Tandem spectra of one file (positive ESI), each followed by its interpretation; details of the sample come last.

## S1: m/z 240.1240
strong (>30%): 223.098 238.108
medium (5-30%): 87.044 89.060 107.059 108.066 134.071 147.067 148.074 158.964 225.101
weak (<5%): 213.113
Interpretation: Ion C13H14N5+, likely [M+H]+ of C13H13N5; structure open.

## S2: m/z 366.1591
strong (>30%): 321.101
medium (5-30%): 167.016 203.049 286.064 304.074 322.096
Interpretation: Tentative composition C16H24N5O3S+.
Annotated peaks: 167.016: C8H7O2S+ | 321.101: C14H17N4O3S+ (loss of C2H7N) | 322.096: C13H16N5O3S+ (loss of C3H8)

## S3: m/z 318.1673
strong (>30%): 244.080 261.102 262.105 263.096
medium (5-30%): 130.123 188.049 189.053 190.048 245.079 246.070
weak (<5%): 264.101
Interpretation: Mass differences fit C4H8 to 262.105. By mass alone: 130.123 C7H16NO+. Formula: undetermined. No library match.

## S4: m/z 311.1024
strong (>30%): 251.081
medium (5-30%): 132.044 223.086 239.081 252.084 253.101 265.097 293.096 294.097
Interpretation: Ion C17H15N2O4+, likely [M+H]+ of C17H14N2O4; structure open.
Annotated peaks: 132.044: C8H6NO+ | 223.086: C14H11N2O+ (loss of C3H4O3) | 239.081: C14H11N2O2+ (loss of C3H4O2) | 251.081: C15H11N2O2+ (loss of C2H4O2) | 265.097: C16H13N2O2+ (loss of CH2O2)

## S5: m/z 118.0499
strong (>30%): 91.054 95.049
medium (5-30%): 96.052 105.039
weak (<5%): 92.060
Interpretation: Formula: undetermined. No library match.

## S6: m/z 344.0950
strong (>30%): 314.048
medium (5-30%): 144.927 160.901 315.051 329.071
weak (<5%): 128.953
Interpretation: Formula candidates: C18H18NO4S+ (46% of fragment height). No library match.

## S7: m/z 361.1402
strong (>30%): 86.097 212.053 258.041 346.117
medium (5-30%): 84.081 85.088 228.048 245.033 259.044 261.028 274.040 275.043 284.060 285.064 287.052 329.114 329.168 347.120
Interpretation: Mass differences fit CH4O to 329.114. By mass alone: 86.097 C5H12N+, 84.081 C5H10N+. Formula candidates: C19H25N2OS2+ (68% of fragment height); C13H26N2NaO6S+ (68% of fragment height). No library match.

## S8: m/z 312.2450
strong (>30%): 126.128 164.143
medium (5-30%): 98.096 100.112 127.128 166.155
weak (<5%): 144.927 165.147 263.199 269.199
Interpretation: By mass alone: 164.143 C11H18N+, 126.128 C8H16N+, 100.112 C6H14N+, 98.096 C6H12N+. Formula candidates: C19H35ClN+ (53% of fragment height). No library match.

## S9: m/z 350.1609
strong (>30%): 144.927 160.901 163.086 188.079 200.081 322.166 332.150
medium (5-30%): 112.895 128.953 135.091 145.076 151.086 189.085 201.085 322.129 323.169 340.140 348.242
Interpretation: Tentative composition C19H20N5O2+.
Annotated peaks: 135.091: C8H11N2+ | 145.076: C9H9N2+ | 151.086: C8H11N2O+ | 163.086: C9H11N2O+ | 200.081: C11H10N3O+ | 322.129: C17H16N5O2+ (loss of C2H4) | 322.166: C18H20N5O+ (loss of CO) | 332.150: C19H18N5O+ (loss of H2O)

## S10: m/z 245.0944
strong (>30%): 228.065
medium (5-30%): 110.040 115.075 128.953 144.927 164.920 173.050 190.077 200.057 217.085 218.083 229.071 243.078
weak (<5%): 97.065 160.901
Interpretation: Tentative composition C11H10FN6+.

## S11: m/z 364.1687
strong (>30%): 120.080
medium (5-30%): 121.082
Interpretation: Tentative composition C18H26N3O3S+.
Annotated peaks: 120.080: C8H10N+
Structure candidates for C18H25N3O3S [M+H]+, most likely first: CN(CCOc1ccc(NS(C)(=O)=O)cc1)CCc1ccc(N)cc1, p=0.37 | other, p=0.63

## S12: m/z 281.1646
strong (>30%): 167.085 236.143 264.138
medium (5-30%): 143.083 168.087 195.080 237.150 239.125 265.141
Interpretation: Tentatively 2,2-diphenyl-2-[(3S)-pyrrolidin-3-yl]acetamide, NC(=O)C(c1ccccc1)(c1ccccc1)C1CCNC1 (C18H20N2O, [M+H]+). Likely class: Benzene and substituted derivatives.
Annotated peaks: 167.085: C13H11+ | 195.080: C14H11O+ (loss of C4H10N2) | 236.143: C17H18N+ (loss of CH3NO) | 264.138: C18H18NO+ (loss of NH3)
Structure candidates for C18H20N2O [M+H]+, most likely first: 2,2-diphenyl-2-[(3S)-pyrrolidin-3-yl]acetamide, NC(=O)C(c1ccccc1)(c1ccccc1)C1CCNC1, p=0.67 | other, p=0.33

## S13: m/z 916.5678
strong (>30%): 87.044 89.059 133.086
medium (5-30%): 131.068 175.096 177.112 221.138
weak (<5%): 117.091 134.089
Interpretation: [M+NH4]+ of C40H82O21, probably OCCOCCOCCOCCOCCOCCOCCOCCOCCOCCOCCOCCOCCOCCOCCOCCOCCOCCOCCOCCO. Likely class: Organooxygen compounds.
Annotated peaks: 87.044: C4H7O2+ | 89.059: C4H9O2+ | 117.091: C6H13O2+ | 133.086: C6H13O3+ | 175.096: C8H15O4+ | 177.112: C8H17O4+ | 221.138: C10H21O5+
Structure candidates for C40H82O21 [M+NH4]+, most likely first: OCCOCCOCCOCCOCCOCCOCCOCCOCCOCCOCCOCCOCCOCCOCCOCCOCCOCCOCCOCCO, p=0.77 | other, p=0.23

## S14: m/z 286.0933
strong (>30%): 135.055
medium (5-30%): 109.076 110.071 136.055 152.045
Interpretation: [M+H]+ of C13H11N5O3, probably O=C(NCc1ccccn1)Nc1nnc(-c2ccco2)o1. Likely class: Pyridines and derivatives.
Annotated peaks: 110.071: C5H8N3+ | 135.055: C7H7N2O+ | 152.045: C6H6N3O2+
Structure candidates for C13H11N5O3 [M+H]+, most likely first: O=C(NCc1ccccn1)Nc1nnc(-c2ccco2)o1, p=0.81 | other, p=0.19

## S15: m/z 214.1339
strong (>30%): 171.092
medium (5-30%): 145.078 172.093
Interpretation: [M+H]+ of C13H15N3, probably Quipazine, c1ccc2nc(N3CCNCC3)ccc2c1.
Annotated peaks: 171.092: C11H11N2+ (loss of C2H5N)
Structure candidates for C13H15N3 [M+H]+, most likely first: Quipazine, c1ccc2nc(N3CCNCC3)ccc2c1, p=0.90 | other, p=0.10

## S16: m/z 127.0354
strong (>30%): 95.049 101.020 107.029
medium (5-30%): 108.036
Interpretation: Tentative composition C7H5F2+.
Annotated peaks: 101.020: C5H3F2+ (loss of C2H2) | 107.029: C7H4F+ (loss of HF)

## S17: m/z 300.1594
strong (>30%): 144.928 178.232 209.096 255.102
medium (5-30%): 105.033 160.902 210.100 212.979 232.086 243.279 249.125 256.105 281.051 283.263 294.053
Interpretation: Tentative composition C18H22NO3+.

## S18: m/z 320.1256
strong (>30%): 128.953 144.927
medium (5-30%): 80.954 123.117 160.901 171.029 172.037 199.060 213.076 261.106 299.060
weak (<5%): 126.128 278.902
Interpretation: By mass alone: 171.029 C7H7O5+, 123.117 C9H15+. Formula: undetermined. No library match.

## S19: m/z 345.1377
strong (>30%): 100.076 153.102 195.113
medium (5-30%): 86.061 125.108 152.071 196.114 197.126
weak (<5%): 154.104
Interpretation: By mass alone: 153.102 C8H13N2O+, 152.071 C8H10NO2+, 100.076 C5H10NO+. Formula: undetermined. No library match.

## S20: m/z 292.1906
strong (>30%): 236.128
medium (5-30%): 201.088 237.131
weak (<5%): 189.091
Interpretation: Tentatively Levobunolol, CC(C)(C)NCC(O)COc1cccc2c1CCCC2=O (C17H25NO3, [M+H]+). Likely class: Tetralins.
Annotated peaks: 189.091: C12H13O2+ | 236.128: C13H18NO3+ (loss of C4H8)
Structure candidates, most likely first: Levobunolol, CC(C)(C)NCC(O)COc1cccc2c1CCCC2=O as [M+H]+, p=0.66 | nadolol, CC(C)(C)NCC(O)COc1cccc2c1CC(O)C(O)C2 as [M+H-H2O]+, p=0.08 | other, p=0.26

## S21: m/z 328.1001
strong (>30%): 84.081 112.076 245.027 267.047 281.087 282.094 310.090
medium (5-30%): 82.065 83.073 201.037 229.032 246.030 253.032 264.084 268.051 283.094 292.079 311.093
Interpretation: Mass differences fit H2O to 310.090, 2 H2O to 292.079, CH2O2 to 282.094, CH2O2 + H2O to 264.084. Formula candidates: C12H19NNaO8+ (86% of fragment height); C18H18NO3S+ (86% of fragment height). Top candidate: [M+Na]+ of C12H19NO8. If C12H19NNaO8+: fragment formulas: 310.090 C12H17NNaO7+, 282.094 C11H17NNaO6+, 267.047 C10H12NaO7+, 264.084 C11H15NNaO5+, 253.032 C9H10NaO7+, 245.027 C7H10NaO8+, 229.032 C7H10NaO7+, 201.037 C6H10NaO6+, 112.076 C6H10NO+, 84.081 C5H10N+, 82.065 C5H8N+. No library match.

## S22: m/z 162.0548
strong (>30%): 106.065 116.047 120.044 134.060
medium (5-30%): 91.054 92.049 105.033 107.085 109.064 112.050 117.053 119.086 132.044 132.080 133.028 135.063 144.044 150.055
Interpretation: Ion C9H8NO2+, likely [M+H]+ of C9H7NO2; structure open.
Annotated peaks: 91.054: C7H7+ (loss of C2HNO2) | 92.049: C6H6N+ (loss of C3H2O2) | 105.033: C7H5O+ (loss of C2H3NO) | 106.065: C7H8N+ (loss of C2O2) | 120.044: C7H6NO+ (loss of C2H2O) | 132.044: C8H6NO+ (loss of CH2O) | 133.028: C8H5O2+ (loss of CH3N) | 134.060: C8H8NO+ (loss of CO) | 144.044: C9H6NO+ (loss of H2O)

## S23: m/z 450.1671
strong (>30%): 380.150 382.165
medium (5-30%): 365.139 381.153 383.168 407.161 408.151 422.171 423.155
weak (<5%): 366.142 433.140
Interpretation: Mass differences fit CO to 422.171, HNCO to 407.161. Formula: undetermined. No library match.

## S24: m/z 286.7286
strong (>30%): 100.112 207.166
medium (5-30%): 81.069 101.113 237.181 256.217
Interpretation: By mass alone: 81.069 C6H9+. Formula: undetermined. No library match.

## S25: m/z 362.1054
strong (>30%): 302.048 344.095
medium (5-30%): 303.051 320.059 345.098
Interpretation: Mass differences fit H2O to 344.095. Formula candidates: C12H21NNaO10+ (62% of fragment height); C21H17ClN3O+ (62% of fragment height); C18H20NO5S+ (62% of fragment height). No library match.
